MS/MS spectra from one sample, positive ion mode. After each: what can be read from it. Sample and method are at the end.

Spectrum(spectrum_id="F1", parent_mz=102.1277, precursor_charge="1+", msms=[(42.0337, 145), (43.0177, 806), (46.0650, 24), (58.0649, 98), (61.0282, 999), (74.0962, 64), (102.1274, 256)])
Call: Composition C6H16N+; not identified further. Much of the strong signal is not assigned to this ion. Retention time: 688 s. CE 35.

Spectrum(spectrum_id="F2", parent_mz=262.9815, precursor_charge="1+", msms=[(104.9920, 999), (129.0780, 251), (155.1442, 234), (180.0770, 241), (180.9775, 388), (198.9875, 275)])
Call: Reads as inorganic or metal-containing ion. This scan alone may not settle the call. Estimated probability 0.78. Retention time: 688 s. CE 35.

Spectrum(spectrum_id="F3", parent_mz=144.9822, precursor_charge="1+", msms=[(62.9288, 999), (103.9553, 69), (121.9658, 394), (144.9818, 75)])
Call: Reads as inorganic or metal-containing ion. Estimated probability 0.80. Retention time: 690 s. CE 35.

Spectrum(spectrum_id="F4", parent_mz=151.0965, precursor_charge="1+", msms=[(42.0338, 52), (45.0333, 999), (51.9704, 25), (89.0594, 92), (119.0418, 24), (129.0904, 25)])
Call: Tentatively Triethylene glycol, OCCOCCOCCO (C6H14O4, [M+H]+). Estimated probability 0.56. Retention time: 689 s. CE 35.
Candidates for C6H14O4 [M+H]+, with the chance of each: Triethylene glycol, OCCOCCOCCO: 0.56 | other: 0.44
Annotated peaks: m/z 89.0594 C4H9O2+ | m/z 45.0333 C2H5O+

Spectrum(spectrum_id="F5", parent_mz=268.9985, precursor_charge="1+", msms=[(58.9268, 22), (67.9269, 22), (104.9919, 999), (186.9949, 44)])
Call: Probably not a sample metabolite as such: salt cluster ion, C6H9O6Na4+. This scan alone may not settle the call. Estimated probability 0.95. Retention time: 688 s. CE 35.

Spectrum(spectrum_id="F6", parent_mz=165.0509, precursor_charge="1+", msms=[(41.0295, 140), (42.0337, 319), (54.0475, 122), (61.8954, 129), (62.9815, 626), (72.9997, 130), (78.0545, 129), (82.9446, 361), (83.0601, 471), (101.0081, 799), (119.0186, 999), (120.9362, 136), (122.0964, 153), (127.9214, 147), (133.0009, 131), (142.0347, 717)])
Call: Probably not a sample metabolite as such: magnesium adduct ion, MgC6H9N2O2+. Estimated probability 0.54. The spectrum may be mixed. Retention time: 690 s. CE 35.

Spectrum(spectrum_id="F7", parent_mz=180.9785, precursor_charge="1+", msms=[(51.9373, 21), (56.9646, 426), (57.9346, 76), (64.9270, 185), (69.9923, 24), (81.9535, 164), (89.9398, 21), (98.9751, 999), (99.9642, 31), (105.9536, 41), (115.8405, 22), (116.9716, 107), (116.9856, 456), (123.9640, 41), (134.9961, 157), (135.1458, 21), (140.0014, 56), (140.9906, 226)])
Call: Reads as inorganic or metal-containing ion. Estimated probability 0.80. The spectrum may be mixed. Retention time: 686 s. CE 35.

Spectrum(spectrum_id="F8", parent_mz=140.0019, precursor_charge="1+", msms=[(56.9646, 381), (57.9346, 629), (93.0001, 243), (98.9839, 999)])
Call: Reads as inorganic or metal-containing ion. Estimated probability 0.65. Retention time: 687 s. CE 35.

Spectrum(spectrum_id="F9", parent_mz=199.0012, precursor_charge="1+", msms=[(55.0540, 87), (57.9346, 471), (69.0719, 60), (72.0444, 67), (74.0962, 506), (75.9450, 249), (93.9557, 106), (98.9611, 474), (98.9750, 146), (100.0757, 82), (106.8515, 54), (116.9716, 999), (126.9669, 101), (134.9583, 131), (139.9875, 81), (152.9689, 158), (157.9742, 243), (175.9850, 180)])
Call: Reads as inorganic or metal-containing ion. Estimated probability 0.80. Retention time: 689 s. CE 35.

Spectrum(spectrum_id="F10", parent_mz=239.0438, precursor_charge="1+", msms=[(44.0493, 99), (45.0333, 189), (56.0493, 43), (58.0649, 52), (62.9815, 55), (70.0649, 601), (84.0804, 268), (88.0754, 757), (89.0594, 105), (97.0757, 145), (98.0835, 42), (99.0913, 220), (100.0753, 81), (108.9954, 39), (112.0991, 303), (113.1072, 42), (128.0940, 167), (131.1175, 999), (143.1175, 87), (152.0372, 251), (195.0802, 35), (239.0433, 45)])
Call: Low-mass fragments fit 100.0753 C5H10NO+, 99.0913 C5H11N2+, 97.0757 C5H9N2+, 89.0594 C4H9O2+, 88.0754 C4H10NO+, 84.0804 C5H10N+, 70.0649 C4H8N+, 58.0649 C3H8N+, 45.0333 C2H5O+, 44.0493 C2H6N+. Possible markers: 84.0804 (lysine or pipecolate immonium), 70.0649 (proline immonium). The spectrum may be mixed. Retention time: 691 s. CE 35.

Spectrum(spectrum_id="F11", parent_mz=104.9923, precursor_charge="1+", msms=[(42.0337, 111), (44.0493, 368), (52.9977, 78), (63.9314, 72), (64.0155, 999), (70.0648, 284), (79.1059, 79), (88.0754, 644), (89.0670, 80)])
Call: No annotation. Retention time: 689 s. CE 35.

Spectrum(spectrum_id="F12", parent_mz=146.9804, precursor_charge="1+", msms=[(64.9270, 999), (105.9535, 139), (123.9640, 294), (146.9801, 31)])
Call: Reads as inorganic or metal-containing ion. Estimated probability 0.80. Retention time: 685 s. CE 35.

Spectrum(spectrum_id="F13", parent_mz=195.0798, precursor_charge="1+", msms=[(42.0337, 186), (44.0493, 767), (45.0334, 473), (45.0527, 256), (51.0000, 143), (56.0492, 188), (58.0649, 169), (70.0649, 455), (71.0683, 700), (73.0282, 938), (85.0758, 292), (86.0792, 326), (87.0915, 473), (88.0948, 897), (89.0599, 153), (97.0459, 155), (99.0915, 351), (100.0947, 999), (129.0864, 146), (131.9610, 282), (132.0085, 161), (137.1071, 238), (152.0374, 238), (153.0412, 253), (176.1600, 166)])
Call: Composition C6H15N2O3S+; not identified further. This scan alone may not settle the call. Much of the strong signal is not assigned to this ion. Retention time: 687 s. CE 35.

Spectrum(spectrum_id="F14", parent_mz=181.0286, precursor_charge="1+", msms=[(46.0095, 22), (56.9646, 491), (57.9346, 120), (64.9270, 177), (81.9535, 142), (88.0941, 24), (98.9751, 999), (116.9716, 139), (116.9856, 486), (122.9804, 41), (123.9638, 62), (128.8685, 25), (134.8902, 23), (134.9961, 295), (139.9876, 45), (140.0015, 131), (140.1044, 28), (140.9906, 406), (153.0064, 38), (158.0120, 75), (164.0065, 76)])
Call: Reads as inorganic or metal-containing ion. Estimated probability 0.80. Retention time: 688 s. CE 35.

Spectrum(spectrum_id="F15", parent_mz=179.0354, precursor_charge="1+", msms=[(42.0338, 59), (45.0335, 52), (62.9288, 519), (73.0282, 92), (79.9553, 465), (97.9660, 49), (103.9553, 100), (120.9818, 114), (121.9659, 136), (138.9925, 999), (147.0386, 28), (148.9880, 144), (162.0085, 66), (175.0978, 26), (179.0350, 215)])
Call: Low-mass fragments fit 73.0282 C3H5O2+, 45.0335 C2H5O+. Retention time: 688 s. CE 35.

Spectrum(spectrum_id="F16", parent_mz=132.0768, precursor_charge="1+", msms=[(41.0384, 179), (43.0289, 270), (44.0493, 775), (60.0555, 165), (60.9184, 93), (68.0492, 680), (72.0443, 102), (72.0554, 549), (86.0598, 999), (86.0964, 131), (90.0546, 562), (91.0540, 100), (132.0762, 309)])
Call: [M+H]+ of C4H9N3O2, probably Creatine, CN(CC(=O)O)C(=N)N. Estimated probability 0.88. Retention time: 690 s. CE 35.
Candidates for C4H9N3O2 [M+H]+, with the chance of each: Creatine, CN(CC(=O)O)C(=N)N: 0.88 | other: 0.12
Annotated peaks: m/z 132.0762 C4H10N3O2+ precursor | m/z 90.0546 C3H8NO2+ | m/z 72.0443 C3H6NO+ | m/z 44.0493 C2H6N+ | m/z 41.0384 C3H5+

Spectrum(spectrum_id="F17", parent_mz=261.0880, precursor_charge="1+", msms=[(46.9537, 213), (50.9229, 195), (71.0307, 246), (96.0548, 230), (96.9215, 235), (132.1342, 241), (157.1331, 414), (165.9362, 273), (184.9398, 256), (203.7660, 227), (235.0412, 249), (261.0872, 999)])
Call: Best ion formula, uncertain: C8H18N2NaO4S+. This scan alone may not settle the call. Retention time: 688 s. CE 35.

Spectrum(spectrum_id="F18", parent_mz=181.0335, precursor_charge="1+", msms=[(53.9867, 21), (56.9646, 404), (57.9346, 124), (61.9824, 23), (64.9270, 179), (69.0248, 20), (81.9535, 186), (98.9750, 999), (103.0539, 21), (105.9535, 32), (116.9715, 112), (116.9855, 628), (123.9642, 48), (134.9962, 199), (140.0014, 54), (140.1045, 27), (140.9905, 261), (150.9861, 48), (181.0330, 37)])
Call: Reads as inorganic or metal-containing ion. Estimated probability 0.80. The spectrum may be mixed. Retention time: 690 s. CE 35.

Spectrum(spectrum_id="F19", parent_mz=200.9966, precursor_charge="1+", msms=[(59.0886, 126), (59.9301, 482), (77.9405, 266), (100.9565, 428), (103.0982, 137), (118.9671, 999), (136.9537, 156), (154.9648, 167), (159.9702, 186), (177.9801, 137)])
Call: Reads as inorganic or metal-containing ion. Estimated probability 0.80. Retention time: 690 s. CE 35.

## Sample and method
Species: Homo sapiens
Instrument: Thermo Orbitrap Fusion Lumos Tribrid
Study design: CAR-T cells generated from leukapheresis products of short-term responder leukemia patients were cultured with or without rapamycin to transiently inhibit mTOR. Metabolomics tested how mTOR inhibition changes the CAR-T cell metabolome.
Material: CAR-T cells
Treatment: untreated control
Method: HILIC positive mode
Health: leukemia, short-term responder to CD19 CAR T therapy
Sample: outcome: Short term responders
Title: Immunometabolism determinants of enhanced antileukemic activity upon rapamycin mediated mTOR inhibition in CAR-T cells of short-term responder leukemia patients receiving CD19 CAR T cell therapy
